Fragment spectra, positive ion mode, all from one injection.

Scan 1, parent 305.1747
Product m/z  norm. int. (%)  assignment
57.0705  25  C4H9+
69.0341  14  C4H5O+
71.0861  15  C5H11+
103.0395  17  C4H7O3+
134.0602  16
143.0856  100  C11H11+ (loss of C7H14O4)
157.1012  22  C12H13+ (loss of C6H12O4)
185.1324  14  C14H17+ (loss of C4H8O4)
199.1117  35  C14H15O+ (loss of C4H10O3)
213.1275  24  C15H17O+ (loss of C3H8O3)
Ion C18H25O4+, likely [M+H]+ of C18H24O4; structure open. Estimated probability 0.83. Retention time: 595 s.

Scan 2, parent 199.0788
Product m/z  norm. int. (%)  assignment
57.0706  14  C4H9+ (loss of C6H6O2S)
71.0862  72  C5H11+ (loss of C5H4O2S)
74.0970  77
85.0112  88  C4H5S+ (loss of C6H10O2)
100.0761  19
129.0006  55  C5H5O2S+ (loss of C5H10)
155.0888  24  C9H15S+ (loss of CO2)
169.0889  31
181.0681  43  C10H13OS+ (loss of H2O)
199.0787  100  C10H15O2S+ precursor
Ion C10H15O2S+, likely [M+H]+ of C10H14O2S; structure open. Estimated probability 0.81. Retention time: 558 s.

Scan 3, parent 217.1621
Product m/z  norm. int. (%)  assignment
57.0705  82  C4H9+ (loss of C8H16OS)
61.0113  4  C2H5S+ (loss of C10H20O)
69.0704  3
71.0861  100  C5H11+ (loss of C7H14OS)
87.0268  5  C4H7S+ (loss of C8H18O)
89.0424  13  C4H9S+ (loss of C8H16O)
105.0372  19  C4H9OS+ (loss of C8H16)
217.1604  8  C12H25OS+ precursor
Ion C12H25OS+, likely [M+H]+ of C12H24OS; structure open. Estimated probability 0.79. Retention time: 605 s.

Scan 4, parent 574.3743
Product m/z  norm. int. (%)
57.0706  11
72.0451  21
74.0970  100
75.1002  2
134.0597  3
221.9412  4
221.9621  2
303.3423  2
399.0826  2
Tentative formulas, best first: C33H52NO7+ 0.18. Fragments with one fitting formula: 74.0970 C4H12N+. Retention time: 588 s.

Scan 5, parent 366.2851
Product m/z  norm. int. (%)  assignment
57.0705  21  C4H9+
72.0450  8  C3H6NO+
73.0290  3
74.0970  22  C4H12N+
75.1002  2
137.0294  7
138.0324  3
166.9860  2
167.9932  7
171.1379  100  C10H19O2+ (loss of C8H21NO4)
Ion formula probably C18H40NO6+. Estimated probability 0.84. Retention time: 584 s.

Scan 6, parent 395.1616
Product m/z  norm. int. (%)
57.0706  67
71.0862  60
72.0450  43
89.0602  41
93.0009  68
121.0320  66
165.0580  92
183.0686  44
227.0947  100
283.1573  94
Fragments with one fitting formula: 89.0602 C4H9O2+, 72.0450 C3H6NO+, 71.0862 C5H11+. Commonly read as 89.0602 (polyethylene glycol unit), though other structures fit. Retention time: 601 s.

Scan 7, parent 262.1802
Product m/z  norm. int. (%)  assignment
57.0706  69  C4H9+
150.0550  33  C8H8NO2+ (loss of C8H16)
188.1070  98  C12H14NO+ (loss of C4H10O)
189.1145  35  C12H15NO+•
192.1382  22  C12H18NO+ (loss of C4H6O)
202.1227  23  C13H16NO+ (loss of C3H8O)
206.1175  26  C12H16NO2+ (loss of C4H8)
230.1535  26
234.1852  30  C15H24NO+ (loss of CO)
262.1803  100  C16H24NO2+ precursor
Ion C16H24NO2+, likely [M+H]+ of C16H23NO2; structure open. Estimated probability 0.83. Retention time: 611 s.

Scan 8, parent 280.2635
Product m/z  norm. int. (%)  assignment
55.0549  37  C4H7+
67.0549  55  C5H7+
69.0705  76  C5H9+
81.0704  96  C6H9+ (loss of C12H25NO)
83.0860  70  C6H11+ (loss of C12H23NO)
95.0860  100  C7H11+ (loss of C11H23NO)
97.1016  43  C7H13+ (loss of C11H21NO)
109.1015  66  C8H13+ (loss of C10H21NO)
245.2262  40  C18H29+ (loss of H2O + NH3)
263.2368  36  C18H31O+ (loss of NH3)
The ion is C18H34NO+. Estimated probability 1.00. Retention time: 582 s.

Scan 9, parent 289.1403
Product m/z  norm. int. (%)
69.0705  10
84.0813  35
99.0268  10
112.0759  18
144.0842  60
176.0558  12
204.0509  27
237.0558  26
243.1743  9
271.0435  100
Fragments with one fitting formula: 112.0759 C6H10NO+, 84.0813 C5H10N+, 69.0705 C5H9+. Commonly read as 84.0813 (lysine or pipecolate immonium), though other structures fit. Retention time: 570 s.

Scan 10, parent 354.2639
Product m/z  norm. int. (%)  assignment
57.0706  29  C4H9+
59.0498  28  C3H7O+
71.0862  24  C5H11+
74.0970  37  C4H12N+
103.0757  84  C5H11O2+
105.0373  18
217.1620  22
263.2009  17  C17H27O2+ (loss of C3H9NO2)
308.2582  100
326.2689  32  C19H36NO3+ (loss of CO)
The ion is C20H36NO4+. Estimated probability 1.00. Retention time: 586 s.

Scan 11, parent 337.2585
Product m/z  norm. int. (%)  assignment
55.0549  10  C4H7+
57.0706  30  C4H9+
59.0498  52  C3H7O+
74.0971  100
75.1003  26
87.0447  27  C4H7O2+
101.0965  10  C6H13O+
103.0758  91  C5H11O2+
168.0275  15
171.0348  10
Ion C17H37O6+, likely [M+H]+ of C17H36O6; structure open. Estimated probability 0.73. Retention time: 563 s.

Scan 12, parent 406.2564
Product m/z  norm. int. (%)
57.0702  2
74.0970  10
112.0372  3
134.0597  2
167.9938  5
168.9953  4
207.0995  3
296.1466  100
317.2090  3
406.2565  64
The ion is C21H37NNaO5+. Another ion of the same compound would help confirm this. Retention time: 604 s.

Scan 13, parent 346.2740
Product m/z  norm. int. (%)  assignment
57.0705  17  C4H9+
86.0969  65  C5H12N+
163.1120  4  C11H15O+ (loss of C11H21NO)
167.9932  3
219.1749  3
233.1545  3
234.1488  87  C14H20NO2+ (loss of C8H16)
290.2112  100
318.0616  3
346.2741  19  C22H36NO2+ precursor
Ion C22H36NO2+, likely [M+H]+ of C22H35NO2; structure open. Estimated probability 0.92. Retention time: 613 s.
Structure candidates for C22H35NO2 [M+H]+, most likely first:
0.49 CC(C)(C)c1cc(CCC(=O)N2CCCCC2)cc(C(C)(C)C)c1O
0.51 something else

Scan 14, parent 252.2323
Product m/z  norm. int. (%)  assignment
57.0706  45  C4H9+ (loss of C12H21NO)
67.0549  43  C5H7+ (loss of C11H23NO)
69.0704  56  C5H9+ (loss of C11H21NO)
81.0704  66  C6H9+ (loss of C10H21NO)
83.0861  38  C6H11+ (loss of C10H19NO)
95.0860  81  C7H11+ (loss of C9H19NO)
109.1014  41  C8H13+ (loss of C8H17NO)
167.9936  100
217.1951  46  C16H25+ (loss of H2O + NH3)
252.2289  33
The ion is C16H30NO+. Estimated probability 1.00. Retention time: 576 s.

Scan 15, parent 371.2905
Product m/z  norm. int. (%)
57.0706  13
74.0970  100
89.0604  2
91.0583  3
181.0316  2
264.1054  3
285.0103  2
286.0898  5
Tentative formulas, best first: C20H39N2O4+ 0.61. The first would be C20H38N2O4 as [M+H]+. If C20H39N2O4+: fragment formulas: 74.0970 C4H12N+, 57.0706 C4H9+. Retention time: 573 s.

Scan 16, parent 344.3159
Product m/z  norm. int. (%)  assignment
57.0706  22  C4H9+
72.0450  38  C3H6NO+
95.0860  22  C7H11+
108.0811  100  C7H10N+
109.1015  28  C8H13+
134.0601  24
149.1326  20  C11H17+ (loss of C9H25NO3)
195.1379  48
308.2947  55  C20H38NO+ (loss of 2 H2O)
326.3051  51
Ion C20H42NO3+, likely [M+H]+ of C20H41NO3; structure open. Estimated probability 0.71. Retention time: 585 s.

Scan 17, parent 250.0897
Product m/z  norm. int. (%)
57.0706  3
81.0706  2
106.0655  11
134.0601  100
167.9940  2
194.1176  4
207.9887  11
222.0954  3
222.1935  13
Tentative formulas, best first: C13H16NO2S+ 0.86. The first would be C13H15NO2S as [M+H]+. If C13H16NO2S+: main product ions: 134.0601 C8H8NO+, 106.0655 C7H8N+. Retention time: 575 s.

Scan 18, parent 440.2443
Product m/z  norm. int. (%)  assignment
57.0706  21  C4H9+
71.0862  18  C5H11+
74.0971  45  C4H12N+
85.1017  20  C6H13+
89.0602  40
133.0859  19
207.1351  7  C11H20NaO2+
335.2186  15
351.1965  18  C18H32NaO3S+ (loss of C3H7NO2)
440.2439  100  C21H39NNaO5S+ precursor
Ion C21H39NNaO5S+, likely [M+Na]+ of C21H39NO5S; structure open. Another ion of the same compound would help confirm this. Estimated probability 0.79. Retention time: 582 s.

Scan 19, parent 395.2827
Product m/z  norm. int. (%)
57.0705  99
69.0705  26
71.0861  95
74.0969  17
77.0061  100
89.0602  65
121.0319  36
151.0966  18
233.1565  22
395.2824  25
Fragments with one fitting formula: 151.0966 C6H15O4+, 89.0602 C4H9O2+, 74.0969 C4H12N+, 71.0861 C5H11+, 69.0705 C5H9+. Commonly read as 89.0602 (polyethylene glycol unit), though other structures fit. Retention time: 570 s.

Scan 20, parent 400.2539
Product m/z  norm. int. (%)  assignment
55.0549  33  C4H7+
57.0705  100  C4H9+
58.0739  30
74.0970  51  C4H12N+
83.0861  25  C6H11+
98.9846  24
101.0965  46  C6H13O+
102.0997  20
199.0729  39
200.0765  22  C5H14NO7+
Ion formula probably C17H38NO9+. Another ion of the same compound would help confirm this. Estimated probability 0.50. Retention time: 605 s.

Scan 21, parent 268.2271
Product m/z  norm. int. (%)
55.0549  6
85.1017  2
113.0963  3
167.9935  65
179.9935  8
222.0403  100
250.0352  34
Ion formula probably C16H30NO2+. Much of the strong signal is not assigned to this ion. Retention time: 550 s.

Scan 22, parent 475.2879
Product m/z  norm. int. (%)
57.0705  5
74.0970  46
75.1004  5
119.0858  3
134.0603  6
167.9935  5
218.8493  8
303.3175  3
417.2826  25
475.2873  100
The ion is C22H44NaO9+. Another ion of the same compound would help confirm this. Retention time: 553 s.

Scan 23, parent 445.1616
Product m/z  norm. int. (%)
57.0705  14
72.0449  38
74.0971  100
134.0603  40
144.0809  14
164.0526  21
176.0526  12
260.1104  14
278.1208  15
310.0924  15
Fragments with one fitting formula: 144.0809 C10H10N+, 74.0971 C4H12N+, 72.0449 C3H6NO+, 57.0705 C4H9+. Retention time: 577 s.

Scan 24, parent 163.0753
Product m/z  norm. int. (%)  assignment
93.0704  4  C7H9+ (loss of C3H2O2)
103.0394  3
105.0338  27  C7H5O+ (loss of C3H6O)
107.0494  5  C7H7O+ (loss of C3H4O)
107.0859  6  C8H11+ (loss of C2O2)
121.0650  100  C8H9O+ (loss of C2H2O)
121.1012  5
135.0808  3
148.0843  7
163.0753  67  C10H11O2+ precursor
The ion is C10H11O2+. This scan alone may not settle the call. Estimated probability 0.98. Retention time: 607 s.

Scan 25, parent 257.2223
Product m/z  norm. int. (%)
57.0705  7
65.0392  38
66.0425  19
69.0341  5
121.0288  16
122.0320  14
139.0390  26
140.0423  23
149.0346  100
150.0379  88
No annotation. Retention time: 552 s.

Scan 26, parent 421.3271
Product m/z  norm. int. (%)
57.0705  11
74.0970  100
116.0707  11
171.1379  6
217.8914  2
Tentative formulas, best first: C21H45N2O6+ 0.60. The first would be C21H44N2O6 as [M+H]+. If C21H45N2O6+: assigned ions: 171.1379 C10H19O2+, 116.0707 C5H10NO2+, 74.0970 C4H12N+, 57.0705 C4H9+. Retention time: 571 s.

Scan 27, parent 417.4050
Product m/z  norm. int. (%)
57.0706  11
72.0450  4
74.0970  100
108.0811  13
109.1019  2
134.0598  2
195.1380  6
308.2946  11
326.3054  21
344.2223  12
Tentative formulas, best first: C24H53N2O3+ 0.21. Fragments with one fitting formula: 108.0811 C7H10N+, 74.0970 C4H12N+. Retention time: 585 s.

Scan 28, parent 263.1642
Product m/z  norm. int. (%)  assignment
55.0549  23  C4H7+
57.0705  55  C4H9+
73.0654  7  C4H9O+ (loss of C12H14O2)
83.0860  10  C6H11+ (loss of C10H12O3)
89.0602  100
101.0965  28  C6H13O+ (loss of C10H10O2)
107.0706  4
133.0860  4
145.1223  5  C8H17O2+ (loss of C8H6O)
263.1664  6  C16H23O3+ precursor
Ion formula probably C16H23O3+. Estimated probability 0.87. Retention time: 557 s.

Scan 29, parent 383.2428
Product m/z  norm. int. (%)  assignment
57.0706  30  C4H9+
74.0970  100
75.1003  33
81.0705  16  C6H9+
85.0653  31  C5H9O+
95.0861  15  C7H11+
127.1120  20  C8H15O+
137.0965  18  C9H13O+
263.2006  48  C17H27O2+ (loss of C4H8O4)
281.2110  79  C17H29O3+ (loss of C4H6O3)
Ion formula probably C21H35O6+. This spectrum alone may not be enough to confirm it. Estimated probability 0.64. Retention time: 552 s.

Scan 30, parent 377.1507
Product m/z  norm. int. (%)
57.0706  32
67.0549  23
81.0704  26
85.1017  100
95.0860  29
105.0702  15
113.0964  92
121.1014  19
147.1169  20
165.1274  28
Fragments with one fitting formula: 165.1274 C11H17O+, 147.1169 C11H15+, 121.1014 C9H13+, 113.0964 C7H13O+, 105.0702 C8H9+, 95.0860 C7H11+, 85.1017 C6H13+, 81.0704 C6H9+, 67.0549 C5H7+. Retention time: 600 s.

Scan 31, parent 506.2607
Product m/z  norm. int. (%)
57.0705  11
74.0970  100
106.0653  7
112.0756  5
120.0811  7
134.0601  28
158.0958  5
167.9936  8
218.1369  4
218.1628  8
Fragments with one fitting formula: 134.0601 C8H8NO+, 120.0811 C8H10N+, 106.0653 C7H8N+, 74.0970 C4H12N+, 57.0705 C4H9+. Retention time: 604 s.

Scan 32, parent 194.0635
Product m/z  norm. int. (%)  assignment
58.0658  5  C3H8N+ (loss of C7H4OS)
95.0860  5  C7H11+ (loss of C3HNOS)
106.0653  19  C7H8N+ (loss of C3H4OS)
110.1044  6
120.0893  5
134.0601  90  C8H8NO+ (loss of C2H4S)
134.1050  7
135.0439  14
176.1519  5
194.0647  100  C10H12NOS+ precursor
Ion formula probably C10H12NOS+. Estimated probability 0.56. Retention time: 597 s.

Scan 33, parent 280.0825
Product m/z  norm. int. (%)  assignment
55.0549  7  C4H7+
57.0706  13  C4H9+
67.0548  13  C5H7+
69.0705  9  C5H9+
81.0704  15  C6H9+ (loss of C8H9NOS2)
83.0861  8  C6H11+ (loss of C8H7NOS2)
95.0860  15  C7H11+ (loss of C7H7NOS2)
109.1015  11  C8H13+ (loss of C6H5NOS2)
150.0372  100  C8H8NS+ (loss of C6H10OS)
167.9935  11  C7H6NS2+ (loss of C7H12O)
Ion formula probably C14H18NOS2+. Estimated probability 0.59. Retention time: 591 s.

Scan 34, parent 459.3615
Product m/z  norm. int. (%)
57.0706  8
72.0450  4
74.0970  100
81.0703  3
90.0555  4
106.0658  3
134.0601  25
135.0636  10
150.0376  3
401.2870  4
Tentative formulas, best first: C25H51N2O3S+ 0.25. Fragments with one fitting formula: 134.0601 C8H8NO+, 74.0970 C4H12N+. Retention time: 584 s.

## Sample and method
Mass spectrometer: Q Exactive HF
Preparation in this study: Culture supernatant extracted by solid phase extraction (PPL); untargeted LC-MS/MS on Q Exactive HF.
Extract: solid phase extraction (PPL)
Material: culture supernatant
Project: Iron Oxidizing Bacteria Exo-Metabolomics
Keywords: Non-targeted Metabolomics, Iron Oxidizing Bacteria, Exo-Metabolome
